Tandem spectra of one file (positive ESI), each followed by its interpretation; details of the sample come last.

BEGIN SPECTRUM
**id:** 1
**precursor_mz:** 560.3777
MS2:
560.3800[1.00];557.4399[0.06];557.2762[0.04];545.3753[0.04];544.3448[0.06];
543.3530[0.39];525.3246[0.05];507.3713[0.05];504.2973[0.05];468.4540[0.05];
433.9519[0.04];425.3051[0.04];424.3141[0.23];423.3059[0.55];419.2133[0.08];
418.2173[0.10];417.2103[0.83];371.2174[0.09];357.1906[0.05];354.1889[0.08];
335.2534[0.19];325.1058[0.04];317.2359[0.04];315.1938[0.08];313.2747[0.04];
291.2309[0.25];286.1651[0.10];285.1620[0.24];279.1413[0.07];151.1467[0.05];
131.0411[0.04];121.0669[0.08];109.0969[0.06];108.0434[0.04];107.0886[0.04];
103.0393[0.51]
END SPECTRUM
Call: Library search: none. Candidate ion formulas, none certain: C29H54NO9+ 0.58. Top candidate: [M+NH4]+ of C29H50O9. Assuming C29H54NO9+: main product ions: 544.3448 C28H50NO9+, 543.3530 C29H51O9+, 423.3059 C25H43O5+, 417.2103 C20H33O9+, 357.1906 C18H29O7+, 335.2534 C21H35O3+, 313.2747 C19H37O3+, 291.2309 C19H31O2+, 285.1620 C22H21+, 279.1413 C12H23O7+, 151.1467 C11H19+, 103.0393 C4H7O3+. Elutes at 1538 s.

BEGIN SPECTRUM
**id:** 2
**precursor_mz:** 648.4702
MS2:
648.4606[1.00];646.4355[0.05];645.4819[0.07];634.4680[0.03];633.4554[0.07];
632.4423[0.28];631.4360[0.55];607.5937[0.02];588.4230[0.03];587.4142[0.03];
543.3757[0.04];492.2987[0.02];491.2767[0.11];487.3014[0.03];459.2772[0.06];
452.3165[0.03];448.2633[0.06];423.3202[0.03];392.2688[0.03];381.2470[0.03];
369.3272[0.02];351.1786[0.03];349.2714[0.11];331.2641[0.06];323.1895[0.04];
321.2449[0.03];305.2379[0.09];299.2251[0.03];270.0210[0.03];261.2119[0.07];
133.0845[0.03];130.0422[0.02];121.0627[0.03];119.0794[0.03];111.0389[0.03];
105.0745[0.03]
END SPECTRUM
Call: Tentative composition C34H66NO10+. A better scan would help confirm this. Confidence 0.78. Elutes at 1589 s.
Structure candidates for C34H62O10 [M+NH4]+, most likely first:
CCCCCCCCCCc1ccc(OCCOCCOCCOCCOCCOCCOCCOCCOCCO)cc1 (in silico) (12%)
CCC(C)(C)c1ccc(OCCOCCOCCOCCOCCOCCOCCOCCOCCO)c(C(C)(C)CC)c1 (5%)
something else (83%)
Assigned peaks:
648.4606 C34H66NO10+ precursor
631.4360 C34H63O10+ (loss of NH3)
587.4142 C32H59O9+ (loss of C2H7NO)
452.3165 C22H46NO8+ (loss of C12H20O2)
381.2470 C18H37O8+
351.1786 C19H27O6+
349.2714 C22H37O3+
331.2641 C22H35O2+
121.0627 C8H9O+

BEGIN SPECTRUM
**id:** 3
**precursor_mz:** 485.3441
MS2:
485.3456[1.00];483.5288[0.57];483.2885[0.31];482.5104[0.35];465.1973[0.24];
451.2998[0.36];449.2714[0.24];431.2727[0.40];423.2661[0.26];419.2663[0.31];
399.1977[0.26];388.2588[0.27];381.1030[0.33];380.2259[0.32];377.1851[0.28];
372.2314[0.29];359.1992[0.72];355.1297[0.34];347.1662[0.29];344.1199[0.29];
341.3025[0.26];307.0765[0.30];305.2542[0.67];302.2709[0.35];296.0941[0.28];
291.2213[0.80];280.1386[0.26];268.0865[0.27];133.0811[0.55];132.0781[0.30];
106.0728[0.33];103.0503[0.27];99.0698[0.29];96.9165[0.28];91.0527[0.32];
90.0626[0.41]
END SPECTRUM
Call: Tentative composition C27H49O7+. Another ion of the same compound would help confirm this. Much of the strong signal is not assigned to this ion. Elutes at 1553 s.

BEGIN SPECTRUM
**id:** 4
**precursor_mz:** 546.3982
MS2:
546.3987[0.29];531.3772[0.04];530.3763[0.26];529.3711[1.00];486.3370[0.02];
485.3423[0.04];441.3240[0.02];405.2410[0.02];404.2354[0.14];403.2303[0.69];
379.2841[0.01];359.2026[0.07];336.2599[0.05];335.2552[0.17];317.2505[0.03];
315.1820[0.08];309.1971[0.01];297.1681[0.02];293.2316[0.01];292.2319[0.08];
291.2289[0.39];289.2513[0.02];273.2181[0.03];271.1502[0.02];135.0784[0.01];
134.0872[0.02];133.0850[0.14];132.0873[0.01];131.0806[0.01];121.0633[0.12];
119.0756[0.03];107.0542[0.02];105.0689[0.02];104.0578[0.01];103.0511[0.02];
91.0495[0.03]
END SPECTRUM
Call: Likely formula C29H52O8 ([M+NH4]+, ion C29H56NO8+). Likely class: Benzene and substituted derivatives. Confidence 0.89. Elutes at 1546 s.
Structure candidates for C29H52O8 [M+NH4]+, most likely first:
CCCCCCC(C)(C)c1ccc(OCCOCCOCCOCCOCCOCCOCCO)cc1 (8%)
CCCCCCCCCc1ccc(OCCOCCOCCOCCOCCOCCOCCO)cc1 (5%)
something else (87%)
Assigned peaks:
546.3987 C29H56NO8+ precursor
529.3711 C29H53O8+ (loss of NH3)
403.2303 C20H35O8+ (loss of C9H21N)
359.2026 C18H31O7+ (loss of C11H25NO)
315.1820 C16H27O6+
291.2289 C19H31O2+
121.0633 C8H9O+

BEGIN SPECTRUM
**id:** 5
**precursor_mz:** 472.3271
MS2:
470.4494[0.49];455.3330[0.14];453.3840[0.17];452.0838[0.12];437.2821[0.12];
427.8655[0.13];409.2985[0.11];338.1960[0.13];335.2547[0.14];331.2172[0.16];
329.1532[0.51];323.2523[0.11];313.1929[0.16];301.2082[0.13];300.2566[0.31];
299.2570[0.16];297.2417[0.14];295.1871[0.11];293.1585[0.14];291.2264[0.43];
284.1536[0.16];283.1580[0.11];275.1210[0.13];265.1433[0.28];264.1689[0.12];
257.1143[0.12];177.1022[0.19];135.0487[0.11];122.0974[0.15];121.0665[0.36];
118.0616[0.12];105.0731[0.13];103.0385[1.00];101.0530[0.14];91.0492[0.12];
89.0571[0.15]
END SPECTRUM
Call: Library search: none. No confident formula. By mass alone: 122.0974 C8H12N+. Elutes at 1545 s.

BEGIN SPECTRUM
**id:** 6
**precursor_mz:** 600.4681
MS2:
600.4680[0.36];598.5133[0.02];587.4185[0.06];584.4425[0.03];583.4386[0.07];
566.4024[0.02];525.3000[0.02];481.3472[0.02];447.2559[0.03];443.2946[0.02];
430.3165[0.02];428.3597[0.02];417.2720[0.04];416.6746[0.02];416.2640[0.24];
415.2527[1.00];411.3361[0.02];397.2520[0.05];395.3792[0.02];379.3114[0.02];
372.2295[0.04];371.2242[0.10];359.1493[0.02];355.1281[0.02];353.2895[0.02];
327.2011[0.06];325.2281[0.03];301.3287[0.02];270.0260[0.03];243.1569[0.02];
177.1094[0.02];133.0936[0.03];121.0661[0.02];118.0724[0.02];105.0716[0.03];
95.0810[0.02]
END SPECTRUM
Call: Tentatively Polidocanol, CCCCCCCCCCCCOCCOCCOCCOCCOCCOCCOCCOCCOCCO or a related isomer (C30H62O10, [M+NH4]+). Likely class: Organooxygen compounds. A better scan would help confirm this. Confidence 0.58. Elutes at 1590 s.
Structure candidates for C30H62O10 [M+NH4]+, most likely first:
Polidocanol, CCCCCCCCCCCCOCCOCCOCCOCCOCCOCCOCCOCCOCCO (27%)
CCCCCCCCCCC(C)OCCOCCOCCOCCOCCOCCOCCOCCOCCO (in silico) (6%)
something else (67%)
Assigned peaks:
600.4680 C30H66NO10+ precursor
583.4386 C30H63O10+ (loss of NH3)
415.2527 C18H39O10+ (loss of C12H27N)
371.2242 C16H35O9+
327.2011 C14H31O8+

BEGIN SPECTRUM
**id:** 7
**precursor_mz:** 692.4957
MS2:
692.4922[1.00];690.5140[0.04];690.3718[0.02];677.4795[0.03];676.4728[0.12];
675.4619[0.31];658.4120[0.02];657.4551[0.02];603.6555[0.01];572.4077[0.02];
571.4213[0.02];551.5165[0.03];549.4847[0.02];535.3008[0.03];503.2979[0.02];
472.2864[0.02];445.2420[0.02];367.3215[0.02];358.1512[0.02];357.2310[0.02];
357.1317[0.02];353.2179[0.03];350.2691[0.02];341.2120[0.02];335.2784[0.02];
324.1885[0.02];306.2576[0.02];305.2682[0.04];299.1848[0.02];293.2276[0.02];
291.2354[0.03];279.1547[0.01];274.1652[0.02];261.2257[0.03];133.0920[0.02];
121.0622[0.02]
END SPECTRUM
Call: Tentative composition C36H70NO11+. A better scan would help confirm this. Confidence 0.68. Elutes at 1584 s.
Structure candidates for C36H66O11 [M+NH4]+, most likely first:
CCCCCCCCCCc1ccc(OCCOCCOCCOCCOCCOCCOCCOCCOCCOCCO)cc1 (in silico) (10%)
something else (90%)
Assigned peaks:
692.4922 C36H70NO11+ precursor
675.4619 C36H67O11+ (loss of NH3)
657.4551 C36H65O10+ (loss of H2O + NH3)
572.4077 C31H58NO8+ (loss of C5H12O3)
571.4213 C32H59O8+ (loss of C4H11NO3)
549.4847 C35H65O4+ (loss of CH5NO7)
358.1512 C16H24NO8+
350.2691 C21H36NO3+
335.2784 C18H39O5+
305.2682 C17H37O4+
299.1848 C16H27O5+
279.1547 C16H23O4+
274.1652 C13H24NO5+

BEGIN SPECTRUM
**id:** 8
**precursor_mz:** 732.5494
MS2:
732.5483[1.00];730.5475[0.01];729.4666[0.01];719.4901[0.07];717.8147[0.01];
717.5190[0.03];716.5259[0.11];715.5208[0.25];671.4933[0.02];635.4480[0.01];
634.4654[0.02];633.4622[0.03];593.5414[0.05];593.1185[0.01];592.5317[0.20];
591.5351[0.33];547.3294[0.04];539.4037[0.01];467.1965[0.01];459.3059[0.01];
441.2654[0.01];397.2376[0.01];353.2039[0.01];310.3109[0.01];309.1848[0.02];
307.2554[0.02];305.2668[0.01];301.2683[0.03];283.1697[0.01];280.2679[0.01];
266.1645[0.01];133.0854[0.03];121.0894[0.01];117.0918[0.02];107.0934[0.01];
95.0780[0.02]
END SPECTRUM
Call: Tentative composition C40H79NO8P+. Confidence 0.65. Elutes at 1595 s.
Assigned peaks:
732.5483 C40H79NO8P+ precursor
715.5208 C40H76O8P+ (loss of NH3)
671.4933 C38H72O7P+ (loss of C2H7NO)
633.4622 C38H66O5P+ (loss of C2H13NO3)
591.5351 C38H71O4+ (loss of C2H8NO4P)
309.1848 C21H25O2+
117.0918 C6H13O2+

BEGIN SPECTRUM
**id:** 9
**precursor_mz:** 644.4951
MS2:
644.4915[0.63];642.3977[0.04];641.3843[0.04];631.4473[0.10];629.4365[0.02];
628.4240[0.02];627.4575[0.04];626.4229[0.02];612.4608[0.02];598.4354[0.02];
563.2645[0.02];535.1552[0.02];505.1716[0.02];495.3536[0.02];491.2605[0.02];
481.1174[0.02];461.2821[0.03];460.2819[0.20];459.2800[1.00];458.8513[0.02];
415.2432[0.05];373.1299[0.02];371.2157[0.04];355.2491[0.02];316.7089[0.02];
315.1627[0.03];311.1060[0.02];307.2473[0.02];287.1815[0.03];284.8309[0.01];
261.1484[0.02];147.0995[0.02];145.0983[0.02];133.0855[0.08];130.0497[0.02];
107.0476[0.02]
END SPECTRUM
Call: Likely formula C32H66O11 ([M+NH4]+, ion C32H70NO11+). Likely class: Organooxygen compounds. A better scan would help confirm this. Confidence 0.83. Elutes at 1584 s.
Structure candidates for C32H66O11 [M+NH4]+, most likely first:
CC(C)CC(C)CC(CC(C)C)OCCOCCOCCOCCOCCOCCOCCOCCOCCOCCO (7%)
CCCCCCCCCCC(C)OCCOCCOCCOCCOCCOCCOCCOCCOCCOCCO (in silico) (4%)
CCCCCCCCCCCCOCCOCCOCCOCCOCCOCCOCCOCCOCCOCCO (4%)
something else (85%)
Assigned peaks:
644.4915 C32H70NO11+ precursor
627.4575 C32H67O11+ (loss of NH3)
459.2800 C20H43O11+ (loss of C12H27N)
133.0855 C6H13O3+

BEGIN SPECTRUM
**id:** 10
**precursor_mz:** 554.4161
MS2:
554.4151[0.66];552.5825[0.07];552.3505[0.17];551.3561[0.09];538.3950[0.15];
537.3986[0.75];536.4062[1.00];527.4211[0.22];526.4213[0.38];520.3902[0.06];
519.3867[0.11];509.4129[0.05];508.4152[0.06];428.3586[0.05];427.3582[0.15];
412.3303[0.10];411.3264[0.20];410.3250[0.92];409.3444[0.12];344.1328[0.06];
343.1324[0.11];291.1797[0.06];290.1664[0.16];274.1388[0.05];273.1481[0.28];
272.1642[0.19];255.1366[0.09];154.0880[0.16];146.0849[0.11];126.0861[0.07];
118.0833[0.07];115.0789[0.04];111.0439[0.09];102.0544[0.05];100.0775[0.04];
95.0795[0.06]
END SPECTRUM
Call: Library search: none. No confident formula. Losses from the precursor: H2O to 536.4062, CO to 526.4213. Elutes at 1578 s.

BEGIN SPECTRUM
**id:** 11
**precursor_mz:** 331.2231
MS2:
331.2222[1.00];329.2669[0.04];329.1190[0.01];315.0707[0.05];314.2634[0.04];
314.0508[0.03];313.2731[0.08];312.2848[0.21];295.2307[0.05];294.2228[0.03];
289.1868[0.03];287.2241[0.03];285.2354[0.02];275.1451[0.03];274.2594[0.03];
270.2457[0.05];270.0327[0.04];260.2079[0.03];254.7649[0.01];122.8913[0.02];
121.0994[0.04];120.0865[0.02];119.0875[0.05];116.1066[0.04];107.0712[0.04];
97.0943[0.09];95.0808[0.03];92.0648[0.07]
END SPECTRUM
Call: Tentative composition C21H31O3+. The call may need more than this one scan. Elutes at 1568 s.

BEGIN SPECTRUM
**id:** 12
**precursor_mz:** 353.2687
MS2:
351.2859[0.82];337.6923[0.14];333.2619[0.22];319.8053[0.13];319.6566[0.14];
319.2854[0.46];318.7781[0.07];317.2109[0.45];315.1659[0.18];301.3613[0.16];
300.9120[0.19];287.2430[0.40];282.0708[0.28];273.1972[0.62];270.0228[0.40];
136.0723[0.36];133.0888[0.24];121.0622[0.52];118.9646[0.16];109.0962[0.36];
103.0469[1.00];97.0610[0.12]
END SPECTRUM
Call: Tentative composition C21H37O4+. Another ion of the same compound would help confirm this. Much of the strong signal is not assigned to this ion. Elutes at 1569 s.

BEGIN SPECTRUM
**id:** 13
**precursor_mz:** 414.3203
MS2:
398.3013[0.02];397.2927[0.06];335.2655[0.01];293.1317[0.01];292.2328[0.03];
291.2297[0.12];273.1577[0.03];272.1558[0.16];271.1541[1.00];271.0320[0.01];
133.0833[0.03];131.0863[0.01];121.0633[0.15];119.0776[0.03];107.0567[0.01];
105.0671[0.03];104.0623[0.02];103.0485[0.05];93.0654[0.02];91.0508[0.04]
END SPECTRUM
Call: Tentatively CCCCCCC(C)(C)c1ccc(OCCOCCOCCOCCO)cc1 or a related isomer (C23H40O5, [M+NH4]+). Confidence 0.51. Elutes at 1562 s.
Structure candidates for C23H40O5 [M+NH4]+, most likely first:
CCCCCCC(C)(C)c1ccc(OCCOCCOCCOCCO)cc1 (41%)
something else (59%)
Assigned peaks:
397.2927 C23H41O5+ (loss of NH3)
271.1541 C14H23O5+ (loss of C9H21N)
121.0633 C8H9O+

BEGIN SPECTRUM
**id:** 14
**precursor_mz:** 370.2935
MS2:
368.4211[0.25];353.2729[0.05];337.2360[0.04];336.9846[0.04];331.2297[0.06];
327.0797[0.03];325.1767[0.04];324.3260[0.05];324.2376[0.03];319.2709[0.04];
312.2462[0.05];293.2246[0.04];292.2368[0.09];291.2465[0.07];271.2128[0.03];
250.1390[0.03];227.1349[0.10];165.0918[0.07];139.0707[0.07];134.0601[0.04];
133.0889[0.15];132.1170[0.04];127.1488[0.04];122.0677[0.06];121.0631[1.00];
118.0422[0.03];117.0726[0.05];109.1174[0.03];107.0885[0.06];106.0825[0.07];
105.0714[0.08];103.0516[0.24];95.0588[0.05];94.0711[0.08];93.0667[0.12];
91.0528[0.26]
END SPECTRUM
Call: Likely formula C21H36O4 ([M+NH4]+, ion C21H40NO4+). Confidence 0.77. Elutes at 1565 s.
Structure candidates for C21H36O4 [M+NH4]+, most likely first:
CCCCCCC(C)(C)c1ccc(OCCOCCOCCO)cc1 (16%)
something else (84%)
Assigned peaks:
165.0918 C10H13O2+
121.0631 C8H9O+
91.0528 C7H7+

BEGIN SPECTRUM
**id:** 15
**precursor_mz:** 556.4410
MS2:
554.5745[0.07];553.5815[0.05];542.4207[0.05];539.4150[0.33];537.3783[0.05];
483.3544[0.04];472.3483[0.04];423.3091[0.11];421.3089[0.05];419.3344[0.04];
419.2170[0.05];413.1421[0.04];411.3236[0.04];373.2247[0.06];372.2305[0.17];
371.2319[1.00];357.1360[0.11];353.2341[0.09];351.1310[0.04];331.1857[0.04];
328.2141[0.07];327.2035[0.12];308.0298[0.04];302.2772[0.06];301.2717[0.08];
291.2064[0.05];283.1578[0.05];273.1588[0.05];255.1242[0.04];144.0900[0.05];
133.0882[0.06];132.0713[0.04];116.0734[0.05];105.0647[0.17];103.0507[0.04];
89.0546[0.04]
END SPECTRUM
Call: Tentative composition C28H62NO9+. A better scan would help confirm this. Much of the strong signal is not assigned to this ion. Elutes at 1591 s.

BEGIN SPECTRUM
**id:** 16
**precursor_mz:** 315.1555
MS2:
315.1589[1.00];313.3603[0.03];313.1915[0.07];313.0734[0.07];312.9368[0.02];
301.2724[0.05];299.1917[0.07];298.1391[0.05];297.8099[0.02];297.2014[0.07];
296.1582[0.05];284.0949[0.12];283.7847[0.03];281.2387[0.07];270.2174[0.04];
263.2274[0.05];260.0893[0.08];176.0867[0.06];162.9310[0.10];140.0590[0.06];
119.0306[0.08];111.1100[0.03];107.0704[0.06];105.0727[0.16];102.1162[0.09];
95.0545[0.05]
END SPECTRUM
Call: Composition C17H24NaO4+; not identified further. Another ion of the same compound would help confirm this. Elutes at 1580 s.

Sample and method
Sample origin: Bacillus subtilis
Instrument: micrOTOF-Q II
Preparation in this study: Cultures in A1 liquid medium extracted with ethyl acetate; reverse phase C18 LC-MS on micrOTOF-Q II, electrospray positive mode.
Sample: extract: ethyl acetate; insecticidal activity class: A; medium: A1 liquid medium; material: bacterial culture extract; method: C18 reverse phase, ESI positive, micrOTOF-Q II
Data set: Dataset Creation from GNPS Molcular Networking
